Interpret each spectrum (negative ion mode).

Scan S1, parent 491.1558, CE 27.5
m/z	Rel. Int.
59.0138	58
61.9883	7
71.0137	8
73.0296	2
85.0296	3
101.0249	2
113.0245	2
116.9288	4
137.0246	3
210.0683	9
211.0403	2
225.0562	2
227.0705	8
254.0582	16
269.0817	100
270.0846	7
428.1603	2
C24H27O11-; most likely C22H24O9 as [M+CH3COO]-. No structure assigned.

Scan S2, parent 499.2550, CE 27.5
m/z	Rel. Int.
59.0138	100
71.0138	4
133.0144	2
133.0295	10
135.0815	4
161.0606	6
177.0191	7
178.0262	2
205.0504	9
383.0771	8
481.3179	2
Formula candidates: C25H39O10- 0.87. The first would be C25H40O10 as [M-H]-. Assuming C25H39O10-: fragments: 205.0504 C11H9O4-, 177.0191 C9H5O4-, 133.0295 C8H5O2-, 59.0138 C2H3O2-. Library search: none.

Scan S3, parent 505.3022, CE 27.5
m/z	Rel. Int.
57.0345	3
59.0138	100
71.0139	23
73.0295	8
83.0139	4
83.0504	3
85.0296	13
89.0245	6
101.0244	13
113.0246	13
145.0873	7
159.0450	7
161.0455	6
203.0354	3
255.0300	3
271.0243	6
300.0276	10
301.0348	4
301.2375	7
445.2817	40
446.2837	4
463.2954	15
Mass differences fit C2H4O2 to 445.2817. Ion formula probably C25H45O10-. The call may need more than this one scan.

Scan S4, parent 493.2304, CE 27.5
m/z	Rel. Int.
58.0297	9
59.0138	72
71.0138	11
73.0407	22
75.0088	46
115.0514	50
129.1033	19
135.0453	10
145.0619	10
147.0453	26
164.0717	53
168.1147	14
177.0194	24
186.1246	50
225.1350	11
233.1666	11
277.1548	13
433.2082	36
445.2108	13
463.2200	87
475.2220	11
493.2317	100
Mass differences fit CH2O to 463.2200. Ion formula probably C23H33N4O8-.

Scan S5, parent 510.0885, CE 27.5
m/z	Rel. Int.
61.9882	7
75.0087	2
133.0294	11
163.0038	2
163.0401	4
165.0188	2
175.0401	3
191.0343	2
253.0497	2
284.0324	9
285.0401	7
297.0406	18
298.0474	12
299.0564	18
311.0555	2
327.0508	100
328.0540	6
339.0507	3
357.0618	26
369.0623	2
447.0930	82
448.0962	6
Ion formula probably C21H20NO14-.

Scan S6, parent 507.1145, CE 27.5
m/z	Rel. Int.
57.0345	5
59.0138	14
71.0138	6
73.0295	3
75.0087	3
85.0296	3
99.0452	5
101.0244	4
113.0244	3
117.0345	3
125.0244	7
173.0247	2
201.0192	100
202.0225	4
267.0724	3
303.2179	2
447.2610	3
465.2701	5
[M-H]- of C23H24O13; probably CC(O)(CC(=O)O)CC(=O)OCC1OC(Oc2c3ccoc3cc3oc(=O)ccc23)C(O)C(O)C1O or a near isomer.
Structure candidates for C23H24O13 [M-H]-, most likely first: 70% CC(O)(CC(=O)O)CC(=O)OCC1OC(Oc2c3ccoc3cc3oc(=O)ccc23)C(O)C(O)C1O; 30% not listed

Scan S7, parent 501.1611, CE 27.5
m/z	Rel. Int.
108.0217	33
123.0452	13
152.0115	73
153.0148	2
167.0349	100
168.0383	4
Assigned ions: 167.0349 C8H7O4-, 123.0452 C7H7O2-. C22H29O13-; most likely C22H30O13 as [M-H]-. No structure assigned. Likely class: Tannins.

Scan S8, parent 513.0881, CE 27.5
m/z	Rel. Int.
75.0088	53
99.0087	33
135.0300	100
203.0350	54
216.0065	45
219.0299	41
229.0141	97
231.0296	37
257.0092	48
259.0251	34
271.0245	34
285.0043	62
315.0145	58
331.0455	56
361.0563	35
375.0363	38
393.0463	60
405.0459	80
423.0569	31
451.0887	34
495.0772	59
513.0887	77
Mass differences fit H2O to 495.0772. Ion formula probably C21H21O15-.

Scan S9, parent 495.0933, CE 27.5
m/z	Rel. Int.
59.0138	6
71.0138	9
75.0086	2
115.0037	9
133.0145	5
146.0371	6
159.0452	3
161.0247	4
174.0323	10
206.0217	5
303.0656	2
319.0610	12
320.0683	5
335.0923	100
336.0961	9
Mass differences fit C6H8O6 to 319.0610. Ion formula probably C25H19O11-.

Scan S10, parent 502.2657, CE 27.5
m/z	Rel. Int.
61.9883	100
Ion formula probably C24H40NO10-.

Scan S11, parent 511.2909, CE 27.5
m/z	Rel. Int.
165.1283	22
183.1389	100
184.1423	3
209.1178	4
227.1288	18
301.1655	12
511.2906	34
Fragment formulas: 183.1389 C11H19O2-, 165.1283 C11H17O-. Ion formula probably C27H43O9-.

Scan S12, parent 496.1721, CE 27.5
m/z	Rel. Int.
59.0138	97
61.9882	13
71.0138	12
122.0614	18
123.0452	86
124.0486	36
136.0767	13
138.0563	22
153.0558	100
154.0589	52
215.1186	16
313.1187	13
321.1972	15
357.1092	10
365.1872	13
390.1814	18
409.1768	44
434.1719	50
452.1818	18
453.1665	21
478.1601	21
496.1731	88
Mass differences fit HNCO to 453.1665, CO2 to 452.1818. Fragments with one fitting formula: 153.0558 C8H9O3-, 138.0563 C7H8NO2-, 123.0452 C7H7O2-, 122.0614 C7H8NO-, 59.0138 C2H3O2-. No formula scored well. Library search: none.

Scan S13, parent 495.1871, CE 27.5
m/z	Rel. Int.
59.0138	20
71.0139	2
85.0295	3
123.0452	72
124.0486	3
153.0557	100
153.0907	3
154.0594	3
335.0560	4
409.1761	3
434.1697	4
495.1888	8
Assigned ions: 153.0557 C8H9O3-, 123.0452 C7H7O2-, 59.0138 C2H3O2-. Ion formula probably C24H31O11-.

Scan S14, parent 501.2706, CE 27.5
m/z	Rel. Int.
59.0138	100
Fragments with one fitting formula: 59.0138 C2H3O2-. Formula candidates: C25H41O10- 0.89. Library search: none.

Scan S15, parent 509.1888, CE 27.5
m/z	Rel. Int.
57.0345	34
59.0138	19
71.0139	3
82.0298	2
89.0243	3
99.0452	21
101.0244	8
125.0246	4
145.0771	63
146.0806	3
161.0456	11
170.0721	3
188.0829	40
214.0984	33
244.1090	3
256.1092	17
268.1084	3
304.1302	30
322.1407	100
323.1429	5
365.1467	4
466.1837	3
C22H29N4O10-; most likely C22H30N4O10 as [M-H]-. No structure assigned.

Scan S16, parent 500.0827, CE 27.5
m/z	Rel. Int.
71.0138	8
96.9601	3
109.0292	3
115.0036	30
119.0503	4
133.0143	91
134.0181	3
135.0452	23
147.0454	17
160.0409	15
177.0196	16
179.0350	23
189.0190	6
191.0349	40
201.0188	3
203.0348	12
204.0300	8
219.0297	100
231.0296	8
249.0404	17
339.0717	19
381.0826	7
Fragments with one fitting formula: 115.0036 C4H3O4-, 71.0138 C3H3O2-. Formula candidates: C23H18NO12- 0.37. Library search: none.

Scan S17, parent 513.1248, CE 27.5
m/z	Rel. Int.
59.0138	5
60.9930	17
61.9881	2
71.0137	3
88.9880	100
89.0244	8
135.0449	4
Fragments with one fitting formula: 89.0244 C3H5O3-, 59.0138 C2H3O2-. Formula candidates: C16H26N4O13P- 0.11. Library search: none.

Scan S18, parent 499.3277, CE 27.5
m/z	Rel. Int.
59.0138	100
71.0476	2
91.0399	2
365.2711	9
Ion formula probably C27H47O8-.

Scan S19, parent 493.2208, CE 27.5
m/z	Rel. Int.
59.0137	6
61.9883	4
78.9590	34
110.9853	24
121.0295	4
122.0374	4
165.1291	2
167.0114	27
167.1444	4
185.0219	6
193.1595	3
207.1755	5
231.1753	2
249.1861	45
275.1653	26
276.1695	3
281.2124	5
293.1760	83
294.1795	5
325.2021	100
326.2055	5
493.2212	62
Ion formula probably C22H38O10P-.

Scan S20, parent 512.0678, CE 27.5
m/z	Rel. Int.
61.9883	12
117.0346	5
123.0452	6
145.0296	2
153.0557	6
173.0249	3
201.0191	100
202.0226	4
Fragments with one fitting formula: 153.0557 C8H9O3-, 123.0452 C7H7O2-. No formula scored well. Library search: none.

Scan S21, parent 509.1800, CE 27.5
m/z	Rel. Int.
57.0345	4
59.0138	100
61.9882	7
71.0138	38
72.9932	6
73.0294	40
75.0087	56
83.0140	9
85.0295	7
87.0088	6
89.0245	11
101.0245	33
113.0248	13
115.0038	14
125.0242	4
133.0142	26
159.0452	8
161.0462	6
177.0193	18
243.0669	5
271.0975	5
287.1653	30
Fragments with one fitting formula: 101.0245 C4H5O3-, 75.0087 C2H3O3-, 73.0294 C3H5O2-, 71.0138 C3H3O2-, 59.0138 C2H3O2-. No formula scored well. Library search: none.

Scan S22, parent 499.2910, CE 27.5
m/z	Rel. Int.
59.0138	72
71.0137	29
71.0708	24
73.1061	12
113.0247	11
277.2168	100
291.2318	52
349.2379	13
Ion formula probably C26H43O9-.

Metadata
Species named by the depositors: Ficus carica
Mass spectrometer: Q Exactive
Data set: Reference metabolome of Ficus carica, several tissues, redundant spectra removed
